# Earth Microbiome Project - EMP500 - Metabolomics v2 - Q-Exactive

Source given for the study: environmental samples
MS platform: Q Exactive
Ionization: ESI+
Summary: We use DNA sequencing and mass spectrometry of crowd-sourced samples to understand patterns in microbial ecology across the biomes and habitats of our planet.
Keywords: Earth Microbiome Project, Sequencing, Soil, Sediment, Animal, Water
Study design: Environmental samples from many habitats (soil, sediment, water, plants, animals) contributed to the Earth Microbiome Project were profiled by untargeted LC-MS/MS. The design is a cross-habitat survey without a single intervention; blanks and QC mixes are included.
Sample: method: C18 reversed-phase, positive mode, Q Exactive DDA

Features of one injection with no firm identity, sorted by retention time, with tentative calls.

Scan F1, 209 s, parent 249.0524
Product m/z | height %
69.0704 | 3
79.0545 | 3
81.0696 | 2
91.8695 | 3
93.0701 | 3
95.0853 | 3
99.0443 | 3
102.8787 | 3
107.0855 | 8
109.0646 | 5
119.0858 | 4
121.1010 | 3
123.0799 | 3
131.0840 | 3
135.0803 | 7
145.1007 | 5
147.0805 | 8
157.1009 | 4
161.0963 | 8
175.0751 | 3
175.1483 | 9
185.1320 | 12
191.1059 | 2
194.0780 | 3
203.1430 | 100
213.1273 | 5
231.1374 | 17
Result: Best ion formula, uncertain: C11H14KO4+. Another ion of the same compound would help confirm this. Some main peaks are unassigned, so the spectrum may be mixed.

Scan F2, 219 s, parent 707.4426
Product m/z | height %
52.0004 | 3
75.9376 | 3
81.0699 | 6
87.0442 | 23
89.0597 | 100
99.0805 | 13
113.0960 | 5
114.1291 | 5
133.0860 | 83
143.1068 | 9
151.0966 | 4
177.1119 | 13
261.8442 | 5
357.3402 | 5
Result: Main product ions: 133.0860 C6H13O3+, 99.0805 C6H11O+, 89.0597 C4H9O2+, 87.0442 C4H7O2+. Best ion formula, uncertain: C32H67O16+. (p = 0.57).
Chance of each structure for C32H66O16 [M+H]+: 0.15 CCC(CO)(COCCOCCOCCOCCOCCOCCO)COCCOCCOCCOCCOCCOCCOCCO (in silico); 0.85 none of these

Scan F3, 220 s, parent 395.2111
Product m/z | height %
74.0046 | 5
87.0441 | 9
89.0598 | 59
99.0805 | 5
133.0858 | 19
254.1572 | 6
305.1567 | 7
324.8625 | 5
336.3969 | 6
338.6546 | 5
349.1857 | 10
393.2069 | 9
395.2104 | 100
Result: Fragments with one fitting formula: 133.0858 C6H13O3+, 89.0598 C4H9O2+, 87.0441 C4H7O2+.

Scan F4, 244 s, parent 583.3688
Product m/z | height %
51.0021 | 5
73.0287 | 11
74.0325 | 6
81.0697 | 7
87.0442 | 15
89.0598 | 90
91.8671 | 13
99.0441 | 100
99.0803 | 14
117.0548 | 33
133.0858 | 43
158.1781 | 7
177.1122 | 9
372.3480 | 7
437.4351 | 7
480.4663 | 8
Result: Fragments with one fitting formula: 133.0858 C6H13O3+, 99.0441 C5H7O2+, 89.0598 C4H9O2+. Candidate ion formulas, none certain: C28H55O12+ (72% of fragment height). If right, neutral C28H54O12, [M+H]+.

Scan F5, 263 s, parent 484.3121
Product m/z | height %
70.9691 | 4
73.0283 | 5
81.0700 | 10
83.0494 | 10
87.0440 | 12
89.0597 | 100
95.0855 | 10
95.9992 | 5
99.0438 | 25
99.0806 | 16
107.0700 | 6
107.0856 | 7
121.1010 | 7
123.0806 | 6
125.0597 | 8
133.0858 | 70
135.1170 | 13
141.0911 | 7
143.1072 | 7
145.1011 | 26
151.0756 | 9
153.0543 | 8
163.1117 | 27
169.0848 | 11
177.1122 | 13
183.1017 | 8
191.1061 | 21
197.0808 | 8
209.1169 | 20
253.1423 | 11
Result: C22H46NO10+; most likely C22H42O10 as [M+NH4]+. No structure assigned. (p = 0.79)

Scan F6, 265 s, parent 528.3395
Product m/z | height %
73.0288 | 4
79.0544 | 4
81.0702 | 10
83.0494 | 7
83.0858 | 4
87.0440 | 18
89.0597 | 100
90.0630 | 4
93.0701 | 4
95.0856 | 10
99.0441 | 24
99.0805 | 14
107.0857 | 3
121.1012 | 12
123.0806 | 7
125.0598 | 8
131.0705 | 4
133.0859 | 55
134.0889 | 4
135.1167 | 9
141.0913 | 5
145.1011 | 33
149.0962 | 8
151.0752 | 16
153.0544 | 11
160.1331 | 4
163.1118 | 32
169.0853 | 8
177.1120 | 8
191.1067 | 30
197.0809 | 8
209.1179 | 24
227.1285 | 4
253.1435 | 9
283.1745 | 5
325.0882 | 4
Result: Best ion formula, uncertain: C24H50NO11+. (p = 0.52)

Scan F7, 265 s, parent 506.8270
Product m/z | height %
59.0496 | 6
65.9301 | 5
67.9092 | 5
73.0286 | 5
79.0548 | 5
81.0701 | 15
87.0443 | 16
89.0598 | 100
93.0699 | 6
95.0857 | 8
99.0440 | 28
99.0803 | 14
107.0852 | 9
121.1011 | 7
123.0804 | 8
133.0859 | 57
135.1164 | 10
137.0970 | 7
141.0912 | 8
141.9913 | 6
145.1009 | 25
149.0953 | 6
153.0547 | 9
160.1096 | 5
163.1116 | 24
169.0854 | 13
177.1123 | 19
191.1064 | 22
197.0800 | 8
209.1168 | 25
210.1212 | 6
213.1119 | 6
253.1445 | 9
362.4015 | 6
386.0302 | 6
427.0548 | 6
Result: Fragments with one fitting formula: 133.0859 C6H13O3+, 99.0440 C5H7O2+, 89.0598 C4H9O2+.

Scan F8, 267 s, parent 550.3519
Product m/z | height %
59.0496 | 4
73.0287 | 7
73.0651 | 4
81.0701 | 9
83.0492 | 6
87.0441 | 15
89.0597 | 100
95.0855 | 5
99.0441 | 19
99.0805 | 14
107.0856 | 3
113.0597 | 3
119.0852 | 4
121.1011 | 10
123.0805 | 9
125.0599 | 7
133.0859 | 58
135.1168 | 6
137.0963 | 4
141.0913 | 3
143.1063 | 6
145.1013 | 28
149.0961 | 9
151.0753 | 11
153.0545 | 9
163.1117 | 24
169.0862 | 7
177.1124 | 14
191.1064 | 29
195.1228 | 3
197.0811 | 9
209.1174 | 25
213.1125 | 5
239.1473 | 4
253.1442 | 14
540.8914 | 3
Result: Fragments with one fitting formula: 145.1013 C11H13+, 133.0859 C6H13O3+, 89.0597 C4H9O2+.

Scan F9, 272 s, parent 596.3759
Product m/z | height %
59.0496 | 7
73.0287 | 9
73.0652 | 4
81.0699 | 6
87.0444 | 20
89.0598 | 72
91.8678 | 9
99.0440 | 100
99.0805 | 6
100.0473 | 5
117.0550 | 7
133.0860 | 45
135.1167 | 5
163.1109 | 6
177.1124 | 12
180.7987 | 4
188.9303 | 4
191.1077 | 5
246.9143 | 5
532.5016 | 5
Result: Fragments with one fitting formula: 133.0860 C6H13O3+, 99.0440 C5H7O2+, 89.0598 C4H9O2+.

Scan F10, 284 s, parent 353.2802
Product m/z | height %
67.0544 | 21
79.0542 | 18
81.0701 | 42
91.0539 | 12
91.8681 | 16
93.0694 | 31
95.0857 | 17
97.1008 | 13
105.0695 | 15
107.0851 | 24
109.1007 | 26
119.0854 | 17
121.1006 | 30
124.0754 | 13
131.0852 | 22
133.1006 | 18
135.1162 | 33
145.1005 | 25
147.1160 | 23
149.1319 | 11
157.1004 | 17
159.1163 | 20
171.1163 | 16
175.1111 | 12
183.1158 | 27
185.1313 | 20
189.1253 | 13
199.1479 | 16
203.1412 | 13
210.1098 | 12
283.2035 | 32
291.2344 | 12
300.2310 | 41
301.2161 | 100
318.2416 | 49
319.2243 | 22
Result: Best ion formula, uncertain: C20H37N2O3+. Another ion of the same compound would help confirm this. (p = 0.56)

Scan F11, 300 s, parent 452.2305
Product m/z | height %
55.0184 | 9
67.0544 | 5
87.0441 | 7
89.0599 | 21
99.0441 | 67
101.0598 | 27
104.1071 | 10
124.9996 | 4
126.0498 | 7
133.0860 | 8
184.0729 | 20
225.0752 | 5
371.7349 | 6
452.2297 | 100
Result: Fragments with one fitting formula: 101.0598 C5H9O2+, 99.0441 C5H7O2+, 89.0599 C4H9O2+. Candidate ion formulas, none certain: C20H38NO8S+ (84% of fragment height).

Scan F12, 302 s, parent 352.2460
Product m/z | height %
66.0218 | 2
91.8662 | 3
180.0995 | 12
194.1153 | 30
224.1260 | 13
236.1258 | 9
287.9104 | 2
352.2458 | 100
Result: C18H35NNaO4+; most likely C18H35NO4 as [M+Na]+. No structure assigned. (p = 0.84)

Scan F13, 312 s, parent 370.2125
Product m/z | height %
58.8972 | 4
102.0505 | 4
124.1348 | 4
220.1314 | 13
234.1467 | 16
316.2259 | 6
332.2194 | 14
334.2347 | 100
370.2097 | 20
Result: Losses from the precursor: HCl to 334.2347. Main product ions: 334.2347 C18H33NNaO3+, 234.1467 C12H21NNaO2+. Best ion formula, uncertain: C18H34ClNNaO3+. (p = 0.57)

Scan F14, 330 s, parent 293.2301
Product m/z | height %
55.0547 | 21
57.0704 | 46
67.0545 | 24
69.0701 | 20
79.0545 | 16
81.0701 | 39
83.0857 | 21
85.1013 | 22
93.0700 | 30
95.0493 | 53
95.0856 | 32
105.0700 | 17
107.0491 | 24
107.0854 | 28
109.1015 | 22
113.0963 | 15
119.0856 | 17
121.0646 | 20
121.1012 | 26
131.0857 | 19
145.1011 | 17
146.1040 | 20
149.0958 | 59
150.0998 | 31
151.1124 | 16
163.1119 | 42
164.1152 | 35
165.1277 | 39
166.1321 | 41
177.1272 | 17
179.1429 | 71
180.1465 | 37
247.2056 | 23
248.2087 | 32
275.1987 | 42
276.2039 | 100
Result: Losses from the precursor: NH3 to 276.2039, CH3NO to 248.2087. Best ion formula, uncertain: C18H30NO2+. The selected precursor is its M+1 isotope peak. (p = 0.68)

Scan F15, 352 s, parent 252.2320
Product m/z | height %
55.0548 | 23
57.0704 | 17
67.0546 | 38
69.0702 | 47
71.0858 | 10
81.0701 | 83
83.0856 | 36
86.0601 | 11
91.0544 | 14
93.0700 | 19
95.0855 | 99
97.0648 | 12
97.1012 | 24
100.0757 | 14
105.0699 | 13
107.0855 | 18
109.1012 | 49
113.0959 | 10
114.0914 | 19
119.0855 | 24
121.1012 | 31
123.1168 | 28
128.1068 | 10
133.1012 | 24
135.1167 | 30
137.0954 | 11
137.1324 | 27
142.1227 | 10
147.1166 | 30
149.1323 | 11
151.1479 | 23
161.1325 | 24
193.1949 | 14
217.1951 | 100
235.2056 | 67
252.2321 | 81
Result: Losses from the precursor: NH3 to 235.2056, H2O + NH3 to 217.1951. Tentatively the lipid FA 16:2 amide (C16H29NO, [M+H]+). (p = 0.55)

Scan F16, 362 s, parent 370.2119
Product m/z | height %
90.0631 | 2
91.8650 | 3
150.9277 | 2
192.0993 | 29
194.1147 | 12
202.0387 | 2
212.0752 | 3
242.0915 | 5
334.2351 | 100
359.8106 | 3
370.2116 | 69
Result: Losses from the precursor: HCl to 334.2351. Best ion formula, uncertain: C18H34ClNNaO3+. (p = 0.61)
